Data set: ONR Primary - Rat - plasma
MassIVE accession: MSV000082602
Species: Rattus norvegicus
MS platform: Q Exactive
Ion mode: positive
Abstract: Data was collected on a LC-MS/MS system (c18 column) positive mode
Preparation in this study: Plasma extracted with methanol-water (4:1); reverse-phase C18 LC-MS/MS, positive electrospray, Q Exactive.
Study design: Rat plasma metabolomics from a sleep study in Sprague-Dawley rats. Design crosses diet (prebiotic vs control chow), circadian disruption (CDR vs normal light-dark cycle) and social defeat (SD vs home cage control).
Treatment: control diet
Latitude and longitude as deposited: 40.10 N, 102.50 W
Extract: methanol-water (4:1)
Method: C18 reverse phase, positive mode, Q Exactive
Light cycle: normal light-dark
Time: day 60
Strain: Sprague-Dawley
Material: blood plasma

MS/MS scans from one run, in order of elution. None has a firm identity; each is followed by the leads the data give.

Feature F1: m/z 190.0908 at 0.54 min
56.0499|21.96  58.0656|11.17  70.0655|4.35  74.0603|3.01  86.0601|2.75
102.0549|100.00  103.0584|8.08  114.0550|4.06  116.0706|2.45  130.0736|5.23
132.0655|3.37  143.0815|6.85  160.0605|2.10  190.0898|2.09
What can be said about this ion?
Tentatively 2-[3-(carboxymethyl)imidazolidin-1-yl]acetic acid, O=C(O)CN1CCN(CC(=O)O)C1 (C7H12N2O4, [M+H]+). The selected precursor is its M+1 isotope peak. Estimated probability 0.51.

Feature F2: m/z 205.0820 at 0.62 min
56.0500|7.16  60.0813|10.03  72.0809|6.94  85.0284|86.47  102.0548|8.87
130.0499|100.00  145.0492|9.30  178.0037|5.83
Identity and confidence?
Ion C7H13N2O5+, likely [M+H]+ of C7H12N2O5; structure open. Estimated probability 0.87.
Ranked candidates for C7H12N2O5 [M+H]+: O=CN(CCNCC(=O)O)CC(=O)O (in silico): 0.16 | glycyl-glutamate, NCC(=O)NC(CCC(=O)O)C(=O)O: 0.09 | other: 0.75
Assigned peaks: 56.0500 C3H6N+ loss of C4H7NO5 | 60.0813 C3H10N+ loss of C4H3NO5 | 72.0809 C4H10N+ loss of C3H3NO5 | 85.0284 C4H5O2+ loss of C3H8N2O3 | 102.0548 C4H8NO2+ loss of C3H5NO3 | 130.0499 C5H8NO3+ loss of C2H5NO2 | 145.0492 C6H9O4+ loss of CH4N2O

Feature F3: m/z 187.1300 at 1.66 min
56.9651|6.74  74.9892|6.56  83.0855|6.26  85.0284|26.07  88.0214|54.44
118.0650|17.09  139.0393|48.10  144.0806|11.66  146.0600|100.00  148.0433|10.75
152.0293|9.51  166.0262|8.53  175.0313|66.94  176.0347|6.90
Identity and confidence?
Unassigned.

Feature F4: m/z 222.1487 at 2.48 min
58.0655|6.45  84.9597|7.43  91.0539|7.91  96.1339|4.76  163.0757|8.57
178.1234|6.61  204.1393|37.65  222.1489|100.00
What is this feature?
The ion is C13H20NO2+. A better scan would help confirm this.

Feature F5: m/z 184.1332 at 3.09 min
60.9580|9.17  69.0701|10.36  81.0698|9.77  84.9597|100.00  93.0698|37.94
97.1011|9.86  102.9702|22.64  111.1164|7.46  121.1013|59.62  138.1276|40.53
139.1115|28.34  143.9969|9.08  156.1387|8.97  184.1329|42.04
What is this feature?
The ion is C10H18NO2+. Estimated probability 0.99.
Ranked candidates: 10-amino-10-oxodecanoic acid, NC(=O)CCCCCCCCC(=O)O as [M+H-H2O]+: 0.13 | azacycloundecane-2,11-dione, O=C1CCCCCCCCC(=O)N1 as [M+H]+: 0.04 | other: 0.83
Assigned peaks: 69.0701 C5H9+ loss of C5H9NO2 | 81.0698 C6H9+ loss of C4H9NO2 | 93.0698 C7H9+ loss of C3H9NO2 | 97.1011 C7H13+ loss of C3H5NO2 | 111.1164 C8H15+ loss of C2H3NO2 | 121.1013 C9H13+ loss of CH5NO2 | 138.1276 C9H16N+ loss of CH2O2 | 139.1115 C9H15O+ loss of CH3NO | 156.1387 C9H18NO+ loss of CO | 184.1329 precursor

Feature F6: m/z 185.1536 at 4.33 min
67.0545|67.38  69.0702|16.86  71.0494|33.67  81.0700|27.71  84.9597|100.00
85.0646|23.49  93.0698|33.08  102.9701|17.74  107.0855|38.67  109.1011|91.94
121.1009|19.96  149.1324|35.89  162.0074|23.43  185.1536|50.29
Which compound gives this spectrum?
Ion C11H21O2+, likely [M+H]+ of C11H20O2; structure open. Estimated probability 0.87.
Assigned peaks: 67.0545 C5H7+ loss of C6H14O2 | 69.0702 C5H9+ loss of C6H12O2 | 71.0494 C4H7O+ loss of C7H14O | 81.0700 C6H9+ loss of C5H12O2 | 85.0646 C5H9O+ loss of C6H12O | 93.0698 C7H9+ loss of C4H12O2 | 107.0855 C8H11+ loss of C3H10O2 | 109.1011 C8H13+ loss of C3H8O2 | 121.1009 C9H13+ loss of C2H8O2 | 149.1324 C11H17+ loss of 2 H2O | 185.1536 precursor

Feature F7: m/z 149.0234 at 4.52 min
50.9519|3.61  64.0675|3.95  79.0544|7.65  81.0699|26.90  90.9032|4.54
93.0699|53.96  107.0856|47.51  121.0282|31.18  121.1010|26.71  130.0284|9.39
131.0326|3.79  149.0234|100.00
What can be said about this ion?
The ion is C8H5O3+. A better scan would help confirm this.

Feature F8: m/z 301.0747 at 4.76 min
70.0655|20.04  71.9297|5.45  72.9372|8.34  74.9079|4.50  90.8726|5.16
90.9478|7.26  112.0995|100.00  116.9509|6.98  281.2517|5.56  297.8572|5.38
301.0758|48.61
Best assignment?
By mass alone: 70.0655 C4H8N+. Formula candidates: C14H13N4O2S+ (score 0.44, explains 42%).

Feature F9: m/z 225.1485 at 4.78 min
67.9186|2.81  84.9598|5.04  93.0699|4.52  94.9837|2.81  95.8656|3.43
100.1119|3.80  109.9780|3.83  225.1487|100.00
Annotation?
The ion is C13H21O3+. A better scan would help confirm this.

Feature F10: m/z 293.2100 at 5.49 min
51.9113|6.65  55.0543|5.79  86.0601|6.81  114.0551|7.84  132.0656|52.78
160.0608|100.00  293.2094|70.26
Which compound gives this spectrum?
By mass alone: 86.0601 C4H8NO+, 55.0543 C4H7+.

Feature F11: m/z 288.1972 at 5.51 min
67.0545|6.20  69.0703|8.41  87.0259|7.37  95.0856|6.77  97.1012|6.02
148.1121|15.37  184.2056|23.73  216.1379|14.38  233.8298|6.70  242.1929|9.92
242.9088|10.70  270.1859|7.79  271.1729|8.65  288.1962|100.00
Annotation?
Mass differences fit H2O to 270.1859, CH2O2 to 242.1929. By mass alone: 148.1121 C10H14N+, 97.1012 C7H13+, 95.0856 C7H11+, 69.0703 C5H9+, 67.0545 C5H7+.

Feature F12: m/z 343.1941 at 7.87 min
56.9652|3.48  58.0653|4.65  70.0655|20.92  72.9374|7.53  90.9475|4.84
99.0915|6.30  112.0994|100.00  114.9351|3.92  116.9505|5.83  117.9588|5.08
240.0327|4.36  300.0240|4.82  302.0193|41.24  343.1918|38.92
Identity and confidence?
By mass alone: 99.0915 C5H11N2+, 70.0655 C4H8N+.

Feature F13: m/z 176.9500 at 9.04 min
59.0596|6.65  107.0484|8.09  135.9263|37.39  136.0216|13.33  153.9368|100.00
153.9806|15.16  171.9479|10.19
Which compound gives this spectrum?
Likely inorganic or metal-containing ion. Estimated probability 0.80.

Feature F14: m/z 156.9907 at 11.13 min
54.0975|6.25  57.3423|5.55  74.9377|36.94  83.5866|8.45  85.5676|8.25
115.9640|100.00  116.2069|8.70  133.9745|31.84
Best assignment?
Reads as nickel adduct ion (NiC4H7N2O+). Estimated probability 0.84.
